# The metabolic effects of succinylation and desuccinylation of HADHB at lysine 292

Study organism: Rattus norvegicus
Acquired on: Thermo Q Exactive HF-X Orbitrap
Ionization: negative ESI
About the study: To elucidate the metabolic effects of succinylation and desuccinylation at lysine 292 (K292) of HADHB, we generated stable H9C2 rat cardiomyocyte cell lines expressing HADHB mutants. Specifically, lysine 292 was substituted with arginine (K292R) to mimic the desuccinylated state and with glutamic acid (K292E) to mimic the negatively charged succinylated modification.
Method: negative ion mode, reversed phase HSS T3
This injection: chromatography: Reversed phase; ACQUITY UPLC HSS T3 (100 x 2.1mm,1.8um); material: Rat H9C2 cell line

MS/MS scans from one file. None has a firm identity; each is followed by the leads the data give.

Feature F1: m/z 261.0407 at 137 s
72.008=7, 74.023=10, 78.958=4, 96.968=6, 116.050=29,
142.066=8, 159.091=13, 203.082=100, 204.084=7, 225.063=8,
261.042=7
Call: Fragments with one fitting formula: 116.050 C8H6N-.

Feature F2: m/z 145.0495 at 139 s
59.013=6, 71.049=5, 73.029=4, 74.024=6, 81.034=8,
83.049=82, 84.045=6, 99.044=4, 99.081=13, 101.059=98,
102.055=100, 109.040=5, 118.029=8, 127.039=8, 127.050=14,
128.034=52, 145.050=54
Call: The ion is C6H9O4-. Estimated probability 1.00.
Peaks: m/z 59.013 C2H3O2-; m/z 71.049 C4H7O-; m/z 73.029 C3H5O2-; m/z 81.034 C5H5O-; m/z 83.049 C5H7O-; m/z 99.044 C5H7O2-; m/z 101.059 C5H9O2-; m/z 127.039 C6H7O3-; m/z 145.050 precursor

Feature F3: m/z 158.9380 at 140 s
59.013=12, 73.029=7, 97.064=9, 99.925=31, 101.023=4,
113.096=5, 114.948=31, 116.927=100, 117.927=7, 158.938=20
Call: Probably not a sample metabolite as such: iron adduct ion, FeC3H3O4-. Estimated probability 0.95.

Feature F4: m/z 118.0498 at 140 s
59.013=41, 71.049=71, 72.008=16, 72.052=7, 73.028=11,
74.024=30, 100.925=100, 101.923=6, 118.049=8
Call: Likely formula C4H9NO3 ([M-H]-, ion C4H8NO3-).

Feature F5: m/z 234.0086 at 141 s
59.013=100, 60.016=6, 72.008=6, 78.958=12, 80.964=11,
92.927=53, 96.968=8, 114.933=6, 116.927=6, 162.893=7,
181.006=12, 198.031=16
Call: Ion formula probably C9H10Cl2NO2-. Estimated probability 0.57.
Peaks: m/z 59.013 C2H3O2-; m/z 72.008 C2H2NO2-; m/z 78.958 CClO2-; m/z 198.031 C9H9ClNO2-

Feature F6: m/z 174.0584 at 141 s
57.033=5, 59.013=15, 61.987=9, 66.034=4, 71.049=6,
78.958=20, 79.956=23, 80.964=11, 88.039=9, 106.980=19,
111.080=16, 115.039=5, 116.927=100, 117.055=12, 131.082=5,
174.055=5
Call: Fragments with one fitting formula: 88.039 C3H6NO2-, 59.013 C2H3O2-.

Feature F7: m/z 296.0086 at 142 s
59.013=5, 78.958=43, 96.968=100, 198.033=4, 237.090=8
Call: Fragments with one fitting formula: 59.013 C2H3O2-. Tentative formulas, best first: C10H12Cl2NO5- 0.11.

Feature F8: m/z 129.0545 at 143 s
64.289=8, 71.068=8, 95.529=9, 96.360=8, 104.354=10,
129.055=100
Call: The ion is C6H9O3-. This scan alone may not settle the call.

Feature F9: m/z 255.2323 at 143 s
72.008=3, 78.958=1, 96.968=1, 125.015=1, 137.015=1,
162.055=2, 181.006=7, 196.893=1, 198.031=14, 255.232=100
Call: Ion formula probably C16H31O2-.

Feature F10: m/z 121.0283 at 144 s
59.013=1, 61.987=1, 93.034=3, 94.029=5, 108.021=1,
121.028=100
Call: Ion formula probably C7H5O2-.

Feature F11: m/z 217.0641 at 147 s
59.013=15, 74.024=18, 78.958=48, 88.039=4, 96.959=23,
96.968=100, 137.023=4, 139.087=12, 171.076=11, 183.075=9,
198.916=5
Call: Fragments with one fitting formula: 74.024 C2H4NO2-, 59.013 C2H3O2-. Commonly read as 74.024 (glycinate), though other structures fit.

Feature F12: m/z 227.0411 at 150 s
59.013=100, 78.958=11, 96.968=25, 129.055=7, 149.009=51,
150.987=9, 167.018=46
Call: Mass differences fit C2H4O2 to 167.018. Tentative formulas, best first: C7H7N4O5- 0.63; C7H15O4S2- 0.18. The first would be C7H8N4O5 as [M-H]-. If C7H7N4O5-: main product ions: 167.018 C5H3N4O3-, 59.013 C2H3O2-.

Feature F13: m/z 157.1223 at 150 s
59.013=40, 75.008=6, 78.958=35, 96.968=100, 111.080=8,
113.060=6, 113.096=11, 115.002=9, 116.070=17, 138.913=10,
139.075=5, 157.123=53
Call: Likely formula C9H18O2 ([M-H]-, ion C9H17O2-).

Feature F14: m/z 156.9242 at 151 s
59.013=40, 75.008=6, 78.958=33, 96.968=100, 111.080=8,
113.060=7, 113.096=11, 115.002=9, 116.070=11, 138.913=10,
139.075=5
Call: Not annotated.

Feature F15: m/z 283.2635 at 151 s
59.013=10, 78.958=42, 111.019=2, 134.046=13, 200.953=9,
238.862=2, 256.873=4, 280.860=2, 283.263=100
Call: Likely formula C18H36O2 ([M-H]-, ion C18H35O2-).
